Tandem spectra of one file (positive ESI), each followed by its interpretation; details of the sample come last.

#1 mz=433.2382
{97.1002, 23} C7H13+, {107.0848, 10} C8H11+, {125.0948, 50} C8H13O+, {171.0999, 28} C9H15O3+, {189.1099, 43} C9H17O4+, {227.1257, 100} C12H19O4+, {228.1294, 13}, {245.1359, 53} C12H21O5+, {397.2183, 15} C21H33O7+, {415.2274, 19} C21H35O8+
Identity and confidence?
Ion formula probably C21H37O9+. Observed at 4.9 min.

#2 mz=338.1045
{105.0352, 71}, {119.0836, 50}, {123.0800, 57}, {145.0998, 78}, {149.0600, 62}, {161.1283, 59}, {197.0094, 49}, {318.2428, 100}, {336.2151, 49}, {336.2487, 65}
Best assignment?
Ion formula probably C18H18NaO5+. What was isolated is the M+1 isotope of that ion. Observed at 4.9 min.

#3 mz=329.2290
{85.0281, 16} C4H5O2+, {97.1014, 7} C7H13+, {105.0327, 34} C7H5O+, {107.0843, 9} C8H11+, {139.1102, 9} C9H15O+, {149.0586, 100} C9H9O2+, {155.1048, 7} C9H15O2+, {157.1203, 14} C9H17O2+, {193.1208, 8}, {293.2080, 17} C18H29O3+
Best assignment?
A weak lead: FA 18:2;O3, C18H32O5, [M+H]+. Observed at 4.9 min.

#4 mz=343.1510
{95.0851, 7} C7H11+, {105.0328, 98} C7H5O+, {106.0347, 6}, {135.0427, 18} C8H7O2+, {149.0590, 11} C9H9O2+, {163.0736, 100} C10H11O2+, {164.0764, 17}, {179.0678, 26} C10H11O3+, {193.1214, 10} C12H17O2+, {211.1329, 8} C12H19O3+
What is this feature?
C20H23O5+; most likely C20H22O5 as [M+H]+. No structure assigned. Observed at 5.0 min.
Possible structures for C20H22O5 [M+H]+ (probability): Di(propylene glycol) dibenzoate, CC(COCC(C)OC(=O)c1ccccc1)OC(=O)c1ccccc1 (21%) | 3-(3-benzoyloxypropoxy)propyl benzoate, O=C(OCCCOCCCOC(=O)c1ccccc1)c1ccccc1 (3%) | other (76%)

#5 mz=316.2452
{85.0280, 100} C4H5O2+, {86.0321, 5}, {105.0326, 40} C7H5O+, {106.0367, 3}, {144.1002, 14} C7H14NO2+, {149.0584, 93} C9H9O2+, {150.0623, 12}, {155.1421, 8} C10H19O+, {257.1720, 12} C14H25O4+, {316.2450, 22} precursor
Identity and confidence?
Ion formula probably C17H34NO4+. A better scan would help confirm this. Observed at 5.0 min.

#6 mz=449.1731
{121.1008, 4} C9H13+, {139.1112, 4} C9H15O+, {233.0739, 5}, {245.1353, 6}, {259.1495, 6}, {333.0907, 26} C15H18NaO7+, {429.2986, 9}, {446.2375, 16}, {447.2382, 9}, {449.1734, 100} precursor
What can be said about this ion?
Ion formula probably C21H30NaO9+. A better scan would help confirm this. Observed at 5.0 min.

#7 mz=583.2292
{143.0836, 28}, {201.1259, 22}, {343.1474, 12} C18H24NaO5+, {403.1683, 21} C20H28NaO7+, {463.1885, 48} C22H32NaO9+, {464.1880, 13}, {523.2087, 85} C24H36NaO11+, {524.2136, 20}, {581.3575, 12}, {583.2311, 100} precursor
Identity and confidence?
Ion formula probably C26H40NaO13+. Observed at 5.1 min.

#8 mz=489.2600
{125.0938, 2} C6H14NaO+, {133.0998, 3}, {227.1255, 5}, {261.1076, 3}, {261.1276, 4}, {319.1335, 28} C12H24NaO8+, {320.1356, 3}, {431.2611, 7}, {471.2535, 3} C22H40NaO9+, {489.2613, 100} precursor
What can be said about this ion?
C22H42NaO10+; most likely C22H42O10 as [M+Na]+. No structure assigned. Observed at 5.1 min.

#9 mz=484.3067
{103.0376, 13} C4H7O3+, {107.0847, 10} C8H11+, {125.0953, 13} C8H13O+, {133.1003, 11} C10H13+, {147.1149, 10} C11H15+, {197.1520, 100} C12H21O2+, {198.1539, 15}, {227.1244, 16}, {261.1098, 12} C15H17O4+, {411.2869, 18}
Identity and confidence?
C22H46NO10+; most likely C22H42O10 as [M+NH4]+. No structure assigned. A better scan would help confirm this. Observed at 5.1 min.

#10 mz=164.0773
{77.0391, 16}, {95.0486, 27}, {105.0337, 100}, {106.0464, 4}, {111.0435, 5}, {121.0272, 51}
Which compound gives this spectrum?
Ion formula probably C10H11O2+. What was isolated is the M+1 isotope of that ion. Observed at 5.1 min.

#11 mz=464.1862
{89.0597, 2}, {105.0332, 14} C7H5O+, {149.0218, 29} C8H5O3+, {149.0583, 100} C9H9O2+, {150.0237, 2}, {150.0611, 10}, {193.0844, 8} C11H13O3+, {233.0761, 4}, {281.0995, 3}, {461.2647, 3}
Which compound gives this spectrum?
Ion formula probably C23H30NO9+. A better scan would help confirm this. Observed at 5.1 min.
Possible structures for C23H26O9 [M+NH4]+ (probability): O=C(OCCOCCOC(=O)c1ccccc1C(=O)OCCOCCO)c1ccccc1 (in silico) (5%) | O=C(OCCOCCOCCOCCOC(=O)c1ccccc1C(=O)O)c1ccccc1 (in silico) (5%) | other (90%)

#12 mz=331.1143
{85.0286, 2}, {105.0324, 26} C7H5O+, {106.0351, 2}, {107.0838, 1}, {121.0274, 51} C7H5O2+, {122.0315, 3}, {149.0581, 100} C9H9O2+, {150.0618, 10}, {165.0529, 55} C9H9O3+, {166.0559, 5}
What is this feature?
C18H19O6+; most likely C18H18O6 as [M+H]+. No structure assigned. Likely class: Benzene and substituted derivatives. Observed at 5.1 min.
Possible structures for C18H18O6 [M+H]+ (probability): O=C(OCCOCCOC(=O)c1ccc(O)cc1)c1ccccc1 (in silico) (16%) | O=C(OCCOCCOC(=O)c1ccccc1O)c1ccccc1 (in silico) (3%) | other (81%)

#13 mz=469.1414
{129.0520, 1} C4H10NaO3+, {149.0579, 1}, {233.0760, 5} C11H14NaO4+, {261.1070, 10} C13H18NaO4+, {262.1103, 2}, {277.0637, 2}, {347.1088, 2}, {381.0901, 2} C19H18NaO7+, {467.2549, 1}, {469.1416, 100} precursor
What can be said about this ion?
C23H26NaO9+; most likely C23H26O9 as [M+Na]+. No structure assigned. Likely class: Benzene and substituted derivatives. A better scan would help confirm this. Observed at 5.2 min.
Possible structures for C23H26O9 [M+Na]+ (probability): O=C(OCCOCCOC(=O)c1ccccc1C(=O)OCCOCCO)c1ccccc1 (in silico) (16%) | other (84%)

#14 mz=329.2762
{84.0806, 36} C5H10N+, {93.0695, 4}, {95.0853, 4} C7H11+, {105.0325, 34} C7H5O+, {121.0277, 11} C7H5O2+, {130.0844, 19} C6H12NO2+, {147.1118, 7} C6H15N2O2+, {149.0585, 100} C9H9O2+, {150.0633, 5}, {165.0538, 11}
Which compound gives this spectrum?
Ion formula probably C18H37N2O3+. A better scan would help confirm this. Observed at 5.2 min.
Possible structures for C18H36N2O3 [M+H]+ (probability): Lauroyl Lysine, CCCCCCCCCCCC(=O)NCCCCC(N)C(=O)O (6%) | Lys-C12:0, CCCCCCCCCCCC(=O)NC(CCCCN)C(=O)O (5%) | other (89%)

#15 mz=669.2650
{227.1407, 16}, {337.1009, 29}, {337.1941, 11}, {353.0953, 27}, {489.2028, 17} C24H34NaO9+, {549.2238, 31} C26H38NaO11+, {550.2315, 9}, {609.2447, 63} C28H42NaO13+, {610.2507, 23}, {669.2641, 100} precursor
Best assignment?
Ion formula probably C30H46NaO15+. A better scan would help confirm this. Observed at 5.3 min.

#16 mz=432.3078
{135.1157, 16} C10H15+, {145.0991, 22} C11H13+, {159.1145, 21}, {199.1453, 17}, {213.1612, 20} C16H21+, {227.1252, 19} C12H19O4+, {227.1774, 19} C17H23+, {339.2634, 19}, {413.2991, 100}, {414.3014, 43}
Identity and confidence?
Composition C26H42NO4+; not identified further. Likely class: Steroids and steroid derivatives. A better scan would help confirm this. Observed at 5.3 min.

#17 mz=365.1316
{85.0276, 100}, {91.0547, 12} C7H7+, {93.0680, 12}, {107.0851, 15} C8H11+, {121.0989, 17}, {135.1150, 12}, {144.1005, 19}, {157.0465, 14} C5H10NaO4+, {163.1467, 12}, {365.1306, 76}
Annotation?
[M+Na]+ of C20H22O5; a weak lead is Di(propylene glycol) dibenzoate, CC(COCC(C)OC(=O)c1ccccc1)OC(=O)c1ccccc1 or something close to it. A better scan would help confirm this. Observed at 5.3 min.
Possible structures for C20H22O5 [M+Na]+ (probability): Di(propylene glycol) dibenzoate, CC(COCC(C)OC(=O)c1ccccc1)OC(=O)c1ccccc1 (35%) | 2-(2-benzoyloxypropoxy)propyl benzoate, CC(COC(=O)c1ccccc1)OCC(C)OC(=O)c1ccccc1 (10%) | 2-(1-benzoyloxypropan-2-yloxy)propyl benzoate, CC(COC(=O)c1ccccc1)OC(C)COC(=O)c1ccccc1 (4%) | other (51%)

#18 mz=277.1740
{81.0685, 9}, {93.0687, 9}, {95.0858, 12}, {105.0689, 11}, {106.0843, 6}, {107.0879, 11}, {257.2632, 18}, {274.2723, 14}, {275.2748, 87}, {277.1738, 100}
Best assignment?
Composition C15H26NaO3+; not identified further. Observed at 5.3 min.

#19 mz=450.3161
{135.1157, 17} C10H15+, {158.0783, 16}, {161.1299, 24}, {201.1607, 27}, {215.1762, 20}, {321.2537, 25} C24H33+, {339.2647, 55} C24H35O+, {413.2978, 20}, {414.2957, 100} C26H40NO3+, {415.3019, 24}
What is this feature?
C26H44NO5+; most likely C26H43NO5 as [M+H]+. No structure assigned. Likely class: Steroids and steroid derivatives. A better scan would help confirm this. Observed at 5.3 min.
Possible structures for C26H43NO5 [M+H]+ (probability): glycodeoxycholic acid, CC(CCC(=O)NCC(=O)O)C1CCC2C3CCC4CC(O)CCC4(C)C3CC(O)C12C (30%) | CC(CCC(=O)NCC(=O)O)C1CCC2C3C(O)CC4C(O)CCCC4(C)C3CCC12C (3%) | other (67%)

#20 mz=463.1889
{126.0196, 4}, {133.1012, 3} C10H13+, {147.1140, 3}, {201.1601, 4}, {347.1073, 16} C16H20NaO7+, {348.1077, 3}, {461.2103, 3}, {461.2480, 4}, {461.2777, 3}, {463.1884, 100} precursor
What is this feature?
Ion formula probably C22H32NaO9+. A better scan would help confirm this. Observed at 5.3 min.

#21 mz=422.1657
{180.9884, 4}, {206.0819, 6} C11H12NO3+, {263.0788, 100}, {264.0804, 16}, {281.0890, 41} C16H13N2O3+, {282.0908, 6}, {291.0748, 8} C17H11N2O3+, {309.0834, 32} C17H13N2O4+, {310.0861, 5}, {422.1650, 9}
Best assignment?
C23H24N3O5+; most likely C23H23N3O5 as [M+H]+. No structure assigned. A better scan would help confirm this. Observed at 5.4 min.
Possible structures for C23H23N3O5 [M+H]+ (probability): CC(C)CC(NC(=O)c1cc2c([nH]c3ccccc32)c(-c2ccc(CO)o2)n1)C(=O)O (in silico) (9%) | CCC(C)C(NC(=O)c1cc2c([nH]c3ccccc32)c(-c2ccc(CO)o2)n1)C(=O)O (in silico) (7%) | other (84%)

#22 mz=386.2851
{81.0694, 14} C6H9+, {95.0853, 52} C7H11+, {97.1002, 8} C7H13+, {109.1002, 47} C8H13+, {123.1149, 21} C9H15+, {144.0996, 22}, {165.1620, 32} C12H21+, {183.1717, 31}, {184.1756, 8}, {386.2855, 100} precursor
Which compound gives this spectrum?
Ion formula probably C21H40NO5+. A better scan would help confirm this. Observed at 5.5 min.

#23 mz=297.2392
{79.0538, 41} C6H7+, {81.0694, 61} C6H9+, {83.0854, 85} C6H11+, {93.0693, 84} C7H9+, {95.0845, 98} C7H11+, {107.0848, 91} C8H11+, {109.0997, 60} C8H13+, {121.0992, 90} C9H13+, {135.1155, 100} C10H15+, {149.1307, 60} C11H17+
Annotation?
A weak lead: FA 18:2;O, C18H32O3, [M+H]+. Observed at 5.5 min.

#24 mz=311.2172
{93.0691, 14} C7H9+, {95.0486, 7} C6H7O+, {95.0837, 11} C7H11+, {105.0327, 39} C7H5O+, {105.0682, 7} C8H9+, {107.0834, 11} C8H11+, {109.1004, 9} C8H13+, {133.1004, 12} C10H13+, {149.0582, 100} C9H9O2+, {175.1077, 7}
What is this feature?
Ion formula probably C18H31O4+. A better scan would help confirm this. Observed at 5.5 min.

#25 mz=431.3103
{105.0690, 11} C8H9+, {133.0632, 100} C9H9O+, {145.0993, 13} C11H13+, {159.1150, 13} C12H15+, {213.1609, 17} C16H21+, {227.1770, 11} C17H23+, {255.2071, 17}, {367.2951, 20} C26H39O+, {413.2995, 99} C27H41O3+, {414.3023, 23}
What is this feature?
Composition C27H43O4+; not identified further. Likely class: Steroids and steroid derivatives. A better scan would help confirm this. Observed at 5.5 min.

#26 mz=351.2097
{93.0696, 9} C7H9+, {105.0360, 6}, {113.0599, 6} C6H9O2+, {163.0751, 7} C10H11O2+, {211.1644, 6} C11H24NaO2+, {291.1873, 12}, {335.1856, 15} C17H28NaO5+, {349.1674, 8}, {349.1979, 14}, {351.2101, 100} precursor
Identity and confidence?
Ion formula probably C18H32NaO5+. A better scan would help confirm this. Observed at 5.5 min.

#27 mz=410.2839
{95.0841, 9} C7H11+, {107.0836, 11} C8H11+, {109.0999, 28} C8H13+, {119.0837, 18} C9H11+, {133.0990, 22} C10H13+, {144.1006, 11} C7H14NO2+, {147.1149, 11} C11H15+, {163.1466, 9} C12H19+, {189.1614, 37} C14H21+, {410.2849, 100} precursor
Which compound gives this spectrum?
C23H40NO5+; most likely C23H39NO5 as [M+H]+. No structure assigned. Observed at 5.5 min.

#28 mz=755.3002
{253.1546, 11} C16H22NaO+, {313.1763, 7}, {314.1810, 4}, {515.2183, 6} C26H36NaO9+, {575.2406, 8} C28H40NaO11+, {635.2590, 20}, {636.2633, 7}, {695.2795, 44} C32H48NaO15+, {696.2812, 16}, {755.3020, 100} precursor
Best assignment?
Ion formula probably C34H52NaO17+. Observed at 5.5 min.

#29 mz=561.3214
{125.0940, 35} C8H13O+, {171.1004, 29} C9H15O3+, {175.0973, 27} C8H15O4+, {189.1108, 35} C9H17O4+, {213.1114, 41} C11H17O4+, {227.1276, 49} C12H19O4+, {245.1288, 23}, {307.0936, 33} C19H15O4+, {373.2155, 25}, {559.3177, 100}
Best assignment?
Ion formula probably C28H49O11+. A better scan would help confirm this. Observed at 5.6 min.

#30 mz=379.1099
{93.0679, 6}, {105.0311, 8} C5H6NaO+, {107.0855, 7} C8H11+, {131.0843, 7}, {145.1011, 7} C11H13+, {149.0594, 15} C9H9O2+, {197.0125, 7}, {215.0217, 12}, {377.2274, 9}, {379.1100, 100} precursor
Which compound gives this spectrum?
Ion formula probably C20H20NaO6+. A better scan would help confirm this. Observed at 5.6 min.

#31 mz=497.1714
{89.0589, 2} C4H9O2+, {133.0847, 2} C6H13O3+, {149.0564, 2} C7H10NaO2+, {233.0759, 21} C11H14NaO4+, {234.0778, 2}, {261.1070, 7} C13H18NaO4+, {381.0897, 24} C19H18NaO7+, {382.0925, 5}, {495.2959, 1}, {497.1719, 100} precursor
What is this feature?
C25H30NaO9+; most likely C25H30O9 as [M+Na]+. No structure assigned. Observed at 5.6 min.

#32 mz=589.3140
{125.0951, 35} C8H13O+, {133.0852, 25} C6H13O3+, {189.1090, 27}, {213.1086, 32}, {227.1247, 100} C12H19O4+, {245.1365, 26} C12H21O5+, {383.1989, 32}, {397.2202, 21} C21H33O7+, {401.2117, 51} C20H33O8+, {415.2264, 29}
Identity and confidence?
Ion formula probably C29H49O12+. Observed at 5.7 min.

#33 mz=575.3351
{97.1002, 21} C7H13+, {125.0947, 52} C8H13O+, {171.0997, 31} C9H15O3+, {189.1098, 61} C9H17O4+, {227.1247, 82} C12H19O4+, {245.1361, 30} C12H21O5+, {261.1066, 66}, {337.0998, 100}, {369.2221, 38} C20H33O6+, {387.2319, 47}
Annotation?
Ion formula probably C29H51O11+. Observed at 5.7 min.

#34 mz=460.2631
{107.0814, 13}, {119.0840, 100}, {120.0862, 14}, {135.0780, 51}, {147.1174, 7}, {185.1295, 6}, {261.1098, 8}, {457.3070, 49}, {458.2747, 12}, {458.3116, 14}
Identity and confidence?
Ion formula probably C26H38NO6+. A better scan would help confirm this. Observed at 5.8 min.

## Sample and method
Source: Homo sapiens
Mass spectrometer: maXis
Preparation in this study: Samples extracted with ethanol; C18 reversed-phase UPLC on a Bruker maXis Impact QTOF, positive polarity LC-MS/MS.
Method: C18 RP-UPLC maXis Impact positive mode
Material: feces
Clinical group: healthy late preterm infant
Keywords: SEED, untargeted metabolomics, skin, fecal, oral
